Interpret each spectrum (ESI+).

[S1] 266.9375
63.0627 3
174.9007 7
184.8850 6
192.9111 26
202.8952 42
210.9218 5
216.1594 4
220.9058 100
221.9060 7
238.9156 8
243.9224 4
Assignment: Likely inorganic or metal-containing ion. (p = 0.80). RT = 324 s

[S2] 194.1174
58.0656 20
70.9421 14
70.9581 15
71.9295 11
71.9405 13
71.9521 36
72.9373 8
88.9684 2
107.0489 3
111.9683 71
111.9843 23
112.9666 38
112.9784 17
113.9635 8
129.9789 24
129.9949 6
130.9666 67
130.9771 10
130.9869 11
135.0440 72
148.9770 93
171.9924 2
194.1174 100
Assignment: Ion formula C11H16NO2+; adduct and structure open. Much of the strong signal is not assigned to this ion. RT = 327 s

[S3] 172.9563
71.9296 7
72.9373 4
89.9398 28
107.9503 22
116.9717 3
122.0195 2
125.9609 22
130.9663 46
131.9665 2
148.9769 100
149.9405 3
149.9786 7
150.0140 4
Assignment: Likely inorganic or metal-containing ion. (p = 0.80). RT = 327 s

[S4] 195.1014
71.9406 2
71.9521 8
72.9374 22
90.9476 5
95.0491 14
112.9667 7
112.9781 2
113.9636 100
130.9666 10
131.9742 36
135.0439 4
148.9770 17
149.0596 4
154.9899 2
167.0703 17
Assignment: C11H15O3+; most likely C11H14O3 as [M+H]+. No structure assigned. Much of the strong signal is not assigned to this ion. RT = 332 s

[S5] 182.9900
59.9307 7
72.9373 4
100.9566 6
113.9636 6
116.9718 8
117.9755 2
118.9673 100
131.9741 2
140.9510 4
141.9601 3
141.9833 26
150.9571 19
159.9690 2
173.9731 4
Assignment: Likely inorganic or metal-containing ion. (p = 0.80). RT = 332 s

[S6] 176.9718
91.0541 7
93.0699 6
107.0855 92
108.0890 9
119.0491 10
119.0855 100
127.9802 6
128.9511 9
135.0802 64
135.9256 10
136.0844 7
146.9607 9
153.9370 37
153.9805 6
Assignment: Likely inorganic or metal-containing ion. This scan alone may not settle the call. (p = 0.78). RT = 332 s

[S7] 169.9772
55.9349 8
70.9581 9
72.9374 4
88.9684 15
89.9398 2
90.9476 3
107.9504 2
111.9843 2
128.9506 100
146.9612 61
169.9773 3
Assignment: Likely inorganic or metal-containing ion. (p = 0.80). RT = 334 s

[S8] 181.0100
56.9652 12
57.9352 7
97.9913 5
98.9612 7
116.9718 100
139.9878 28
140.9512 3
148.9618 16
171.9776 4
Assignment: Likely inorganic or metal-containing ion. (p = 0.80). RT = 337 s

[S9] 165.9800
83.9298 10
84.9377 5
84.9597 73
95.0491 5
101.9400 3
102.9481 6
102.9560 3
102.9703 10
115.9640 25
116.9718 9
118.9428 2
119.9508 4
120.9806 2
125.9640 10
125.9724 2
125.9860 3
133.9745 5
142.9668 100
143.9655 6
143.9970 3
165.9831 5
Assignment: Likely inorganic or metal-containing ion. (p = 0.80). RT = 340 s

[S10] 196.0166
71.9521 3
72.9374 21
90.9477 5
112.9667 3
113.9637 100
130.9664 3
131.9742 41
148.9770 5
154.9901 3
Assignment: Likely inorganic or metal-containing ion. (p = 0.80). RT = 342 s

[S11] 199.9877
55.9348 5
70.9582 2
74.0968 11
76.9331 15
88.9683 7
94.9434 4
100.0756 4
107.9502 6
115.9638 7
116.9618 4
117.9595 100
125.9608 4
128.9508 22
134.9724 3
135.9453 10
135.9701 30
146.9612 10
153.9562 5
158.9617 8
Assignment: Likely inorganic or metal-containing ion. (p = 0.80). RT = 343 s

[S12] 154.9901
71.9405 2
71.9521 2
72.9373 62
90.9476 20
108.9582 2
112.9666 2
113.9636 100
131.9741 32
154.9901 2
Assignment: Likely inorganic or metal-containing ion. (p = 0.80). RT = 344 s

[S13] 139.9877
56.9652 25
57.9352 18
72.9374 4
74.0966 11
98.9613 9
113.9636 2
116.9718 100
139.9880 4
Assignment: Likely inorganic or metal-containing ion. (p = 0.80). RT = 346 s

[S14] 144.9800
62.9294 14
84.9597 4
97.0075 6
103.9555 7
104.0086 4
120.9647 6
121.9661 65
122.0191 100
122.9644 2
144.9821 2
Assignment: Likely inorganic or metal-containing ion. (p = 0.80). RT = 348 s

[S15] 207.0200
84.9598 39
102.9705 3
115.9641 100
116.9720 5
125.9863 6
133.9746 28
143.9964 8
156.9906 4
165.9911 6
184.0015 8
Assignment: Likely inorganic or metal-containing ion. (p = 0.80). RT = 351 s

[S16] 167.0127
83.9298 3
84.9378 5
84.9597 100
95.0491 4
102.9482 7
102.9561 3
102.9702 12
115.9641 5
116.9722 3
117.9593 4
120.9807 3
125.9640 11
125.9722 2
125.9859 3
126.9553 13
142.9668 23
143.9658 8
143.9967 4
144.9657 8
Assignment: Likely inorganic or metal-containing ion. (p = 0.80). RT = 353 s

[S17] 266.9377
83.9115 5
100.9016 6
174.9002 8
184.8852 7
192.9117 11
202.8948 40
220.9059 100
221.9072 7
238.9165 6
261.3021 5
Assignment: Likely inorganic or metal-containing ion. (p = 0.80). RT = 356 s

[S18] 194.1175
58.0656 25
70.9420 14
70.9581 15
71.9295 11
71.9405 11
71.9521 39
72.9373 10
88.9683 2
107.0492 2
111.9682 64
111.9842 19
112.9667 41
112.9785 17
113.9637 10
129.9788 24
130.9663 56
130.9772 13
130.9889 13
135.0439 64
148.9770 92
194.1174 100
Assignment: Ion formula C11H16NO2+; adduct and structure open. Much of the strong signal is not assigned to this ion. RT = 357 s

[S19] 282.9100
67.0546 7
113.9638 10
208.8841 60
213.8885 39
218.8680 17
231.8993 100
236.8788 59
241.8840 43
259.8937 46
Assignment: Likely inorganic or metal-containing ion. (p = 0.80). RT = 357 s

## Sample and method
Organism or sample type: Mus musculus
MS platform: Q Exactive
Sex: female
Extract: methanol-water (1:1)
Material: uterus
Method: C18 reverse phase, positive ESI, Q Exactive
Project: ABX 3D Mouse Plates 17-21
Accession: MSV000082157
